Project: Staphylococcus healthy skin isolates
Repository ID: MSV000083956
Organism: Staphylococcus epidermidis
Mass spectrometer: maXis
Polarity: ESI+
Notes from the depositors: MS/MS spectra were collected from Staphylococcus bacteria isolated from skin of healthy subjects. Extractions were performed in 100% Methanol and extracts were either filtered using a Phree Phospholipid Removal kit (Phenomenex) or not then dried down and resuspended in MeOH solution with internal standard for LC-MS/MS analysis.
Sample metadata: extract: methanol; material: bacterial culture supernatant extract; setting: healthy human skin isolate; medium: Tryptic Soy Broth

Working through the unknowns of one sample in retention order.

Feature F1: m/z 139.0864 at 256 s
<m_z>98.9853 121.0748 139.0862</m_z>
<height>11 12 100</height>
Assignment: C7H11N2O+; most likely C7H10N2O as [M+H]+. No structure assigned. A better scan would help confirm this.
Ranked candidates for C7H10N2O [M+H]+: 3-(1-methylimidazol-2-yl)prop-2-en-1-ol, Cn1ccnc1C=CCO: 0.11; (5-cyclopropyl-1H-imidazol-2-yl)methanol, OCc1ncc(C2CC2)[nH]1: 0.05; 2-(5-methylpyrimidin-2-yl)ethanol, Cc1cnc(CCO)nc1: 0.04; (5,6-dimethylpyrazin-2-yl)methanol, Cc1ncc(CO)nc1C: 0.03; none of these: 0.77
Assigned peaks: 139.0862 = C7H11N2O+ precursor; 121.0748 = C7H9N2+ (H2O lost)

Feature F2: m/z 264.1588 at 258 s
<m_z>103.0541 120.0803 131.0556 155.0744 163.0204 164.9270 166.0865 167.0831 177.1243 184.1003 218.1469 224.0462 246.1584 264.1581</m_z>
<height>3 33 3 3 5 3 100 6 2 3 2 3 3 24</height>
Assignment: [M+H]+ of C15H21NO3; best candidate, uncertain: Phe-C6:0, CCCCCC(=O)NC(Cc1ccccc1)C(=O)O. Class: Carboxylic acids and derivatives.
Ranked candidates for C15H21NO3 [M+H]+: Phe-C6:0, CCCCCC(=O)NC(Cc1ccccc1)C(=O)O: 0.63; 2-(4-methylpentanoylamino)-3-phenylpropanoic acid, CC(C)CCC(=O)NC(Cc1ccccc1)C(=O)O: 0.07; none of these: 0.30
Assigned peaks: 264.1581 = C15H22NO3+ precursor; 166.0865 = C9H12NO2+ (C6H10O lost); 120.0803 = C8H10N+

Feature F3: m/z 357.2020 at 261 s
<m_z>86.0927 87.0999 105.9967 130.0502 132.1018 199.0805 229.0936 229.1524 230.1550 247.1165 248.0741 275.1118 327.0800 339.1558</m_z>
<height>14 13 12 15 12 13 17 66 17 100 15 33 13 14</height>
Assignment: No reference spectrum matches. Tentative formulas, best first: C17H29N2O6+ 0.08.

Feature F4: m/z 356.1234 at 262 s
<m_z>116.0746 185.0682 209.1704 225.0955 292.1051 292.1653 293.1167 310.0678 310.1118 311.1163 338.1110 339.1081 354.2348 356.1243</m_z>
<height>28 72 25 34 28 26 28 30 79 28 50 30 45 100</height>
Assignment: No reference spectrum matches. Tentative formulas, best first: C16H20F2N3O2S+ 0.29. Precursor loses H2O to 338.1110, CH2O2 + H2O to 292.1051.

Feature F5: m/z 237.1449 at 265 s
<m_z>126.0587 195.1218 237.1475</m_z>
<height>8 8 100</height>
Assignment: Best ion formula, uncertain: C12H22NaO3+. Another ion of the same compound would help confirm this.

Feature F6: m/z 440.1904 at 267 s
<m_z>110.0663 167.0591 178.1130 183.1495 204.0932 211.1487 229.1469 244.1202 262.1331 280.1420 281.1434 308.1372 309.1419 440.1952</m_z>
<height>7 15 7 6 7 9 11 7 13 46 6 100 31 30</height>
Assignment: C22H26N5O5+; most likely C22H25N5O5 as [M+H]+. No structure assigned. A better scan would help confirm this.
Ranked candidates for C22H25N5O5 [M+H]+: CC(C)CC(NC(=O)c1cc2c(cn1)[nH]c1ccccc12)C(=O)NC(CC(N)=O)C(=O)O (in silico): 0.13; none of these: 0.87
Assigned peaks: 440.1952 = C22H26N5O5+ precursor; 262.1331 = C17H16N3+; 229.1469 = C13H17N4+; 211.1487 = C16H19+; 183.1495 = C10H19N2O+; 167.0591 = C11H7N2+

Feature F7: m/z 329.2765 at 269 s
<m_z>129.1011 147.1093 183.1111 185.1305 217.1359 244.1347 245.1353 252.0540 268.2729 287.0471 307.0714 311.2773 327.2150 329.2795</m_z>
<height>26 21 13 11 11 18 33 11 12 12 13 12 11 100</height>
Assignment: Best ion formula, uncertain: C18H37N2O3+. A better scan would help confirm this. Some main peaks are unassigned, so the spectrum may be mixed.

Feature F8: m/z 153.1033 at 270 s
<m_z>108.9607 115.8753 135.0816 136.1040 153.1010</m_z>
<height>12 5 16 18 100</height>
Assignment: Best ion formula, uncertain: C8H13N2O+. A better scan would help confirm this.

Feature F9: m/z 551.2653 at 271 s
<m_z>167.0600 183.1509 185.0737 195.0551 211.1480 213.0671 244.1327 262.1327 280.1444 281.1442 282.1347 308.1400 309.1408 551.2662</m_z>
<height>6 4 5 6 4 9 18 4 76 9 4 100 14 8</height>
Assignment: C28H35N6O6+; most likely C28H34N6O6 as [M+H]+. No structure assigned. Class: Carboxylic acids and derivatives. A better scan would help confirm this.
Assigned peaks: 551.2662 = C28H35N6O6+ precursor; 281.1442 = C9H21N4O6+; 280.1444 = C17H18N3O+; 262.1327 = C17H16N3+; 244.1327 = C15H18NO2+; 211.1480 = C16H19+; 195.0551 = C12H7N2O+; 183.1509 = C10H19N2O+; 167.0600 = C11H7N2+

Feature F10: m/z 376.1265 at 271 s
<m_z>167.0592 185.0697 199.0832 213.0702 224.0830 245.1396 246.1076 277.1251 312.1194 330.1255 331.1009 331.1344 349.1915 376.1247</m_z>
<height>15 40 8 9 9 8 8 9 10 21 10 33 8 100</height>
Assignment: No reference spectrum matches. Tentative formulas, best first: C14H23N3O7P+ 0.11.

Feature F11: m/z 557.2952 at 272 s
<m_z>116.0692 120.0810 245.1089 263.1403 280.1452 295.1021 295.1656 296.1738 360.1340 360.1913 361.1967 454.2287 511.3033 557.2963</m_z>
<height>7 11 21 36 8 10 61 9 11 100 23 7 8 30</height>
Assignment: C29H41N4O7+; most likely C29H40N4O7 as [M+H]+. No structure assigned.
Assigned peaks: 557.2963 = C29H41N4O7+ precursor; 454.2287 = C25H32N3O5+; 296.1738 = C18H22N3O+; 295.1021 = C12H15N4O5+; 280.1452 = C17H18N3O+; 120.0810 = C8H10N+

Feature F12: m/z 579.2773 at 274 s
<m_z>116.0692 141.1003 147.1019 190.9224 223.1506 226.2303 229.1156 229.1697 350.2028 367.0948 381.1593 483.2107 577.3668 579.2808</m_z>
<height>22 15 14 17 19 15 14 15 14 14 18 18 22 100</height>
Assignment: C29H40N4NaO7+; most likely C29H40N4O7 as [M+Na]+. No structure assigned. Another ion of the same compound would help confirm this.
Assigned peaks: 367.0948 = C19H15N2O6+; 223.1506 = C9H20N4NaO+; 147.1019 = C7H15O3+

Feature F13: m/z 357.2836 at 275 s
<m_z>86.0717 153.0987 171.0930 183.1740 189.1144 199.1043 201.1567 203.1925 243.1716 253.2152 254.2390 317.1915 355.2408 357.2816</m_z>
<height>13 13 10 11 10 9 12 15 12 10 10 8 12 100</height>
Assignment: Best ion formula, uncertain: C18H37N4O3+. A better scan would help confirm this.

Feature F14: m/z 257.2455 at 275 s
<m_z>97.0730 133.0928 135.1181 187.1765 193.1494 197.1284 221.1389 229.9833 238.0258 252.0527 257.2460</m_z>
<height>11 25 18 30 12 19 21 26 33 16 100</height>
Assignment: Best ion formula, uncertain: C16H33O2+. A better scan would help confirm this. Some main peaks are unassigned, so the spectrum may be mixed.

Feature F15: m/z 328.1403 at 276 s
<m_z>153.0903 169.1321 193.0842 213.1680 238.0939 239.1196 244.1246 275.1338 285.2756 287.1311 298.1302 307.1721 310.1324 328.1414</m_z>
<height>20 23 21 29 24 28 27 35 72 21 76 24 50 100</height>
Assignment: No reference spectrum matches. Formula: undetermined. Precursor loses H2O to 310.1324, CH2O to 298.1302.

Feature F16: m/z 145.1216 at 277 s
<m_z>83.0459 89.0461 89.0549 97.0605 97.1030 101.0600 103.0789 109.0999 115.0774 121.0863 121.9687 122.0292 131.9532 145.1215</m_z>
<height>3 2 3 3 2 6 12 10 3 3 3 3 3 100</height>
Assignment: C8H17O2+; most likely C8H16O2 as [M+H]+. No structure assigned.

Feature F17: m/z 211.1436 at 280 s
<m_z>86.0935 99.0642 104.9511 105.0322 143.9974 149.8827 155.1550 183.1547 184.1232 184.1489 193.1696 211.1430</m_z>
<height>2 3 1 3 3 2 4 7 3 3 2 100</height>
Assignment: Best ion formula, uncertain: C11H19N2O2+.

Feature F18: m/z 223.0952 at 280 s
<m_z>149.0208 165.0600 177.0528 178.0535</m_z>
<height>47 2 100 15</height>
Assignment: Likely Diethyl phthalate, CCOC(=O)c1ccccc1C(=O)OCC (C12H14O4, [M+H]+). A better scan would help confirm this.
Ranked candidates for C12H14O4 [M+H]+: Diethyl phthalate, CCOC(=O)c1ccccc1C(=O)OCC: 0.71; 3,3-diethoxy-2-benzofuran-1-one, CCOC1(OCC)OC(=O)c2ccccc21: 0.05; none of these: 0.24
Assigned peaks: 177.0528 = C10H9O3+ (C2H6O lost)

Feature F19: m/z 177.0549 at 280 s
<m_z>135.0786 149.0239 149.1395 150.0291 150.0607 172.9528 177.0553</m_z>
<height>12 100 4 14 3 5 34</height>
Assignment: Composition C10H9O3+; not identified further. A better scan would help confirm this.
Ranked candidates for C10H10O4 [M+H-H2O]+: Monoethyl phthalate, CCOC(=O)c1ccccc1C(=O)O: 0.32; none of these: 0.68
Assigned peaks: 177.0553 = C10H9O3+ precursor; 149.0239 = C8H5O3+ (C2H4 lost)

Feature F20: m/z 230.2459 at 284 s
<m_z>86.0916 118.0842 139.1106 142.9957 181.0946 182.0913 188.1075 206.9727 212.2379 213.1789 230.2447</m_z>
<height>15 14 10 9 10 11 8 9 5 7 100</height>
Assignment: Best ion formula, uncertain: C14H32NO+. A better scan would help confirm this.

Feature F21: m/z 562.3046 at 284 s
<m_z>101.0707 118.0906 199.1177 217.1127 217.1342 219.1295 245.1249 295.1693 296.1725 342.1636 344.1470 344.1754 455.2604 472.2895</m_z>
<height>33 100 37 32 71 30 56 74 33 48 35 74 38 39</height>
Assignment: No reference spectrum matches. Formula: undetermined. Fragments with one fitting formula: 101.0707 C4H9N2O+.

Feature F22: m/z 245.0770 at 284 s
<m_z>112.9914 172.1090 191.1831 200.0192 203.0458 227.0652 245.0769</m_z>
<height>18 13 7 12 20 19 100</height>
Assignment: Composition C12H14NaO4+; not identified further. Another ion of the same compound would help confirm this.

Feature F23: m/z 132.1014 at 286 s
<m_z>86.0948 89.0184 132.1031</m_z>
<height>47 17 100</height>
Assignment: [M+H]+ of C6H13NO2; a weak lead is Leucine, CC(C)CC(N)C(=O)O or something close to it. Class: Carboxylic acids and derivatives. A better scan would help confirm this.
Ranked candidates for C6H13NO2 [M+H]+: Leucine, CC(C)CC(N)C(=O)O: 0.52; Isoleucine, CCC(C)C(N)C(=O)O: 0.08; none of these: 0.40
Assigned peaks: 132.1031 = C6H14NO2+ precursor; 86.0948 = C5H12N+ (CH2O2 lost)

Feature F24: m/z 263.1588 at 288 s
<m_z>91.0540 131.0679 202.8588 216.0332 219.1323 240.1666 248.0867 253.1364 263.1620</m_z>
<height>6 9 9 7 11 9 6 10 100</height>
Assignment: Best ion formula, uncertain: C14H24NaO3+. Another ion of the same compound would help confirm this.

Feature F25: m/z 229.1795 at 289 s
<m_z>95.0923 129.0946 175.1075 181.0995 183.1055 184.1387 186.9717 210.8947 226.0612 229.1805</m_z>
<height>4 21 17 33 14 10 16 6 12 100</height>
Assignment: Best ion formula, uncertain: C13H25O3+. A better scan would help confirm this.

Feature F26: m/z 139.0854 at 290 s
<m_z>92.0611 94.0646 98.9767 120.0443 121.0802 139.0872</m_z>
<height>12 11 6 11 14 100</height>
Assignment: Composition C7H11N2O+; not identified further. A better scan would help confirm this.

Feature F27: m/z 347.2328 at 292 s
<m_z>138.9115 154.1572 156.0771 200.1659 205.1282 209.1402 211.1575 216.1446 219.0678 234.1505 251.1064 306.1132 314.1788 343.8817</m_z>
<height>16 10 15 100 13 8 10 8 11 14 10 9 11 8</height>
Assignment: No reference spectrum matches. Tentative formulas, best first: C20H31N2O3+ 0.16. Fragments with one fitting formula: 154.1572 C10H20N+.

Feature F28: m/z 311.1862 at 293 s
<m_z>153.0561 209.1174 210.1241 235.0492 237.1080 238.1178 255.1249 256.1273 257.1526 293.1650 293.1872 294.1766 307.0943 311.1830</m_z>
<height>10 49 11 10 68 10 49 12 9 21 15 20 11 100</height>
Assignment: Best ion formula, uncertain: C17H27O5+. A better scan would help confirm this.

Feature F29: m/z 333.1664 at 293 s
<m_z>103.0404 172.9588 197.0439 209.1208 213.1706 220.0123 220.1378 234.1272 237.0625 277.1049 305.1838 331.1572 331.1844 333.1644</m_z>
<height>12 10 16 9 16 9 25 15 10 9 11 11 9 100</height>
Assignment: Best ion formula, uncertain: C17H26NaO5+. Another ion of the same compound would help confirm this.
